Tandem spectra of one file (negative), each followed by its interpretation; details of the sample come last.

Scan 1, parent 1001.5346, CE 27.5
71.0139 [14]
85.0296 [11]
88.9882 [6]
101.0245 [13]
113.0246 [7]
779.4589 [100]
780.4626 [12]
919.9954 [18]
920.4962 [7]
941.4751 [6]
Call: Ion formula probably C50H81O20-. (p = 0.68).
Assigned peaks: 941.4751 C47H73O19- (loss of C3H8O) | 779.4589 C42H67O13- | 113.0246 C5H5O3- | 101.0245 C4H5O3- | 88.9882 C2HO4- | 85.0296 C4H5O2- | 71.0139 C3H3O2-

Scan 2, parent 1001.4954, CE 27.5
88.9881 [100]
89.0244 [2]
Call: Ion formula probably C49H77O21-. (p = 0.81).
Assigned peaks: 88.9881 C2HO4-

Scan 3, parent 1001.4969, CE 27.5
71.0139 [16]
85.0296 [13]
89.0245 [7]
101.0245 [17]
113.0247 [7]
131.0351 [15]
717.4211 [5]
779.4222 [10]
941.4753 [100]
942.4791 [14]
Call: Ion C49H77O21-, likely [M+CH3COO]- of C47H74O19; structure open. (p = 0.83).
Assigned peaks: 941.4753 C47H73O19- (loss of C2H4O2) | 779.4222 C41H63O14- | 131.0351 C5H7O4- | 113.0247 C5H5O3- | 101.0245 C4H5O3- | 89.0245 C3H5O3- | 85.0296 C4H5O2- | 71.0139 C3H3O2-

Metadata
Species named by the depositors: Ilex latifolia
Instrument: Q Exactive
Study: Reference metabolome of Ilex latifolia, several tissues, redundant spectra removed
